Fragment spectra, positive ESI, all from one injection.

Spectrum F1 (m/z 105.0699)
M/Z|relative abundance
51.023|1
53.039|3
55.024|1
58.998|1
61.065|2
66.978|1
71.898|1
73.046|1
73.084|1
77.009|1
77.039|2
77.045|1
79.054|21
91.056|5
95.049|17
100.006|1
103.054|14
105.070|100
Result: The ion is C8H9+. This scan alone may not settle the call. tR 1107 s.

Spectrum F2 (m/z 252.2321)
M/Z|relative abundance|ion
67.054|29|C5H7+
69.070|39|C5H9+
81.070|64|C6H9+
83.086|33|C6H11+
95.086|76|C7H11+
97.101|30|C7H13+
109.101|52|C8H13+
121.101|27|C9H13+
123.117|36|C9H15+
133.101|33|C10H13+
135.117|28|C10H15+
137.133|33|C10H17+
147.117|28|
151.148|27|C11H19+
161.133|23|
217.195|100|C16H25+ (loss of H2O + NH3)
235.206|73|C16H27O+ (loss of NH3)
252.232|70|C16H30NO+ (precursor)
Result: Tentatively the lipid FA 16:2 amide (C16H29NO, [M+H]+). (p = 0.54). tR 1110 s.

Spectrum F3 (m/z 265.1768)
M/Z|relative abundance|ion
67.054|4|C5H7+
69.070|5|C5H9+
81.070|8|C6H9+
93.070|4|C7H9+
95.086|8|C7H11+
107.086|5|C8H11+
109.101|8|C8H13+
121.101|6|C9H13+
135.117|5|C10H15+
147.117|4|C11H15+
149.133|4|C11H17+
177.128|8|C12H17O+ (loss of C2H9NaO2)
187.148|6|C14H19+ (loss of H7NaO3)
191.144|5|C13H19O+ (loss of CH7NaO2)
205.123|6|
205.159|19|C14H21O+ (loss of H5NaO2)
233.154|12|
265.178|100|C14H26NaO3+ (precursor)
Result: Tentative composition C14H26NaO3+. Another ion of the same compound would help confirm this. (p = 0.81). tR 1105 s.

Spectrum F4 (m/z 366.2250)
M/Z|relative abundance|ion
164.105|5|C8H15NNaO+
178.120|32|C9H17NNaO+
194.115|100|C9H17NNaO2+
196.095|2|
208.095|12|C9H15NNaO3+
222.110|8|C10H17NNaO3+
238.142|17|C11H21NNaO3+
240.121|10|C10H19NNaO4+
316.225|5|
334.235|28|
366.226|33|C18H33NNaO5+ (precursor)
Result: Tentative composition C18H33NNaO5+. Another ion of the same compound would help confirm this. (p = 0.68). tR 1111 s.

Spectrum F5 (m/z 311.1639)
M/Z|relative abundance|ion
67.054|23|C5H7+
81.070|41|C6H9+
83.086|20|C6H11+
95.086|49|C7H11+
107.086|20|C8H11+
109.102|36|C8H13+
121.101|28|C9H13+
135.117|23|C10H15+
142.939|18|
153.128|22|C10H17O+
159.081|42|C11H11O+
191.143|55|C13H19O+
219.138|73|C14H19O2+ (loss of C6H4O)
251.164|33|
251.180|21|
279.232|21|
294.214|32|
311.163|100|C20H23O3+ (precursor)
Result: The ion is C20H23O3+. This scan alone may not settle the call. (p = 0.96). tR 1106 s.

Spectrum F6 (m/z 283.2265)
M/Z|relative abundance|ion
67.054|22|C5H7+
69.070|16|C5H9+
81.070|34|C6H9+
83.086|16|C6H11+
93.070|16|C7H9+
95.086|34|C7H11+
97.101|27|C7H13+
107.086|25|C8H11+
109.101|34|C8H13+
121.101|27|C9H13+
123.117|21|C9H15+
125.096|100|C8H13O+
135.117|22|C10H15+
149.133|13|C11H17+
205.195|13|C15H25+ (loss of C2H6O3)
223.076|13|
233.190|16|C16H25O+ (loss of CH6O2)
251.201|24|C16H27O2+ (loss of CH4O)
Result: Tentatively the lipid FA 16:2;O methyl ester (C17H30O3, [M+H]+). (p = 0.81). tR 1106 s.

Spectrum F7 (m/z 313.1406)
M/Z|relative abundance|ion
57.070|8|C4H9+
59.049|6|C3H7O+
69.070|8|C5H9+
81.070|9|C6H9+
83.086|7|C6H11+
95.086|17|C7H11+
97.101|10|C7H13+
107.086|6|C8H11+
109.101|13|C8H13+
121.102|6|C9H13+
178.946|40|
253.159|7|
267.175|12|
268.264|6|
295.172|28|
295.206|7|
299.062|10|
313.141|100|C17H22NaO4+ (precursor)
Result: The ion is C17H22NaO4+. Another ion of the same compound would help confirm this. (p = 0.95). tR 1100 s.

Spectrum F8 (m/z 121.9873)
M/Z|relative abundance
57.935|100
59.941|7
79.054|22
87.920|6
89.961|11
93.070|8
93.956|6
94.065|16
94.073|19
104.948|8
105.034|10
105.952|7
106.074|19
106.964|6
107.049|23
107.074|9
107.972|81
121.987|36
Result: Reads as inorganic or metal-containing ion. This scan alone may not settle the call. (p = 0.78). tR 1104 s.

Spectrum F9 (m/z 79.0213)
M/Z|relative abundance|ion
61.011|21|C2H5S+ (loss of H2O)
62.019|5|
62.990|2|
63.998|62|
79.021|100|C2H7OS+ (precursor)
Result: Dimethyl sulfoxide, C[S+](C)[O-]; C2H6OS, [M+H]+. No standard was run. (p = 0.90). tR 1101 s.
Possible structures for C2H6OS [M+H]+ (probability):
  Dimethyl sulfoxide, C[S+](C)[O-] 90%
  not listed 10%

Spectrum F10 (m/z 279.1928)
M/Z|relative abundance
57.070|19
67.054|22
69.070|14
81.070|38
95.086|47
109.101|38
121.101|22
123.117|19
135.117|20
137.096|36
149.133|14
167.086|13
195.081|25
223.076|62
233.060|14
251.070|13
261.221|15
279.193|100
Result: Small ions: 123.117 C9H15+, 109.101 C8H13+, 95.086 C7H11+, 81.070 C6H9+, 69.070 C5H9+, 67.054 C5H7+, 57.070 C4H9+. tR 1099 s.

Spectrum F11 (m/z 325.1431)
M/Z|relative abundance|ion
109.101|9|C8H13+
167.086|13|C13H11+
179.086|17|C14H11+
195.081|23|C14H11O+
205.065|11|C15H9O+
205.159|25|
223.076|100|C15H11O2+
233.060|57|
233.154|43|
247.206|10|
251.071|20|C16H11O3+ (loss of C4H10O)
251.107|32|C17H15O2+ (loss of C3H6O2)
265.180|11|
271.063|17|
275.201|9|
293.211|16|
307.173|17|
325.141|18|C20H21O4+ (precursor)
Result: Likely formula C20H20O4 ([M+H]+, ion C20H21O4+). (p = 0.79). tR 1099 s.

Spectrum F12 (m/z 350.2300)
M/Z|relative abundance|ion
81.019|9|CH5O4+
94.027|12|C3H5NNaO+
108.042|4|C4H7NNaO+
136.073|2|C6H11NNaO+
150.089|2|C7H13NNaO+
151.097|6|C6H15O4+
152.068|10|C6H11NNaO2+
164.105|8|C8H15NNaO+
166.084|4|C7H13NNaO2+
180.100|3|C8H15NNaO2+
192.099|3|C9H15NNaO2+
222.110|13|C10H17NNaO3+
224.090|5|C9H15NNaO4+
236.125|3|C11H19NNaO3+
250.142|2|C12H21NNaO3+
292.225|2|C16H31NNaO2+ (loss of C2H2O2)
332.220|2|C18H31NNaO3+ (loss of H2O)
350.231|100|C18H33NNaO4+ (precursor)
Result: Likely formula C18H33NO4 ([M+Na]+, ion C18H33NNaO4+). (p = 0.78). tR 1108 s.

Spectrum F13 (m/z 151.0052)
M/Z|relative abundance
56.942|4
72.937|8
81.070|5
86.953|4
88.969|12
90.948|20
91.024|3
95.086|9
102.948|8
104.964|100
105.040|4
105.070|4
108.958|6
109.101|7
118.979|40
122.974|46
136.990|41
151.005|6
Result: Reads as inorganic or metal-containing ion. (p = 0.80). tR 1104 s.

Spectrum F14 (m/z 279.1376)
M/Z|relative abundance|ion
57.070|14|C4H9+
67.054|11|C5H7+
69.070|9|C5H9+
81.070|20|C6H9+
95.086|21|C7H11+
105.034|17|C7H5O+
107.086|8|C8H11+
109.101|18|C8H13+
121.101|13|C9H13+
123.117|9|
127.112|9|
131.086|54|C10H11+
135.117|12|
137.096|23|C9H13O+
159.081|100|C11H11O+
191.143|20|
219.138|13|
261.221|9|
Result: Tentative composition C19H19O2+. (p = 0.65). tR 1108 s.

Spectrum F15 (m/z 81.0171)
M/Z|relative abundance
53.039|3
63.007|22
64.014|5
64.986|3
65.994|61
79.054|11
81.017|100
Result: Mass differences fit H2O to 63.007. tR 1104 s.

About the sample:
MS platform: Q Exactive HF
Method: LC-HRMS Q Exactive HF, positive mode
Setting: river, Luxembourg monitoring
Extract: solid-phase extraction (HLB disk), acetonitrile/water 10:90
Material: river surface water
Data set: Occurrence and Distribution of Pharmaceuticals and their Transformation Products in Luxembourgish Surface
